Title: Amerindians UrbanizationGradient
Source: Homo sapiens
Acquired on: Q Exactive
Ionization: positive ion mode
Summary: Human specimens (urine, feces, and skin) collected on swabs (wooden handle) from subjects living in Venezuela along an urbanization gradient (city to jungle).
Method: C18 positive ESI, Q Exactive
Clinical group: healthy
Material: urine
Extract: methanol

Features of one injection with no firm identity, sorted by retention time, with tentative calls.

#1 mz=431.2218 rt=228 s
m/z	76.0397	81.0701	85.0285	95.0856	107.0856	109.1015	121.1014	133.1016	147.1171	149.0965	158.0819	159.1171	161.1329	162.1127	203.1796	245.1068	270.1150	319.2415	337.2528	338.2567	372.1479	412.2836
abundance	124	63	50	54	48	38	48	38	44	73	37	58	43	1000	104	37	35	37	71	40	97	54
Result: By mass alone: 162.1127 C7H16NO3+, 159.1171 C12H15+, 149.0965 C10H13O+, 95.0856 C7H11+, 85.0285 C4H5O2+, 81.0701 C6H9+, 76.0397 C2H6NO2+. No confident formula. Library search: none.

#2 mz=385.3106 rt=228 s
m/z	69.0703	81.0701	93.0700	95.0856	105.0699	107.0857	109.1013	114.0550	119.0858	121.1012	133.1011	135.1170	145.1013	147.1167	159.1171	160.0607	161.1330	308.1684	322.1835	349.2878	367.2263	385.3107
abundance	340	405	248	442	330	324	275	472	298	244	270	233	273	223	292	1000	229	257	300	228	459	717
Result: Ion formula probably C26H41O2+. Confidence 0.69.
Fragment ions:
69.0703 = C5H9+
81.0701 = C6H9+
93.0700 = C7H9+
95.0856 = C7H11+
105.0699 = C8H9+
107.0857 = C8H11+
109.1013 = C8H13+
119.0858 = C9H11+
121.1012 = C9H13+
133.1011 = C10H13+
135.1170 = C10H15+
145.1013 = C11H13+
147.1167 = C11H15+
159.1171 = C12H15+
161.1330 = C12H17+
349.2878 = C26H37+ (2 H2O lost)
385.3107 = C26H41O2+ (precursor)

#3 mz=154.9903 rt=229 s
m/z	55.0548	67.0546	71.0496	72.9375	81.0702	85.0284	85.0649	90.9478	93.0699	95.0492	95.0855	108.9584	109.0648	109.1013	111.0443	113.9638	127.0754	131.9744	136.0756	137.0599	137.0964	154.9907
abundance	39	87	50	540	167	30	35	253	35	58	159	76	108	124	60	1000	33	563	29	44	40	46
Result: Reads as inorganic or metal-containing ion. Confidence 0.80.
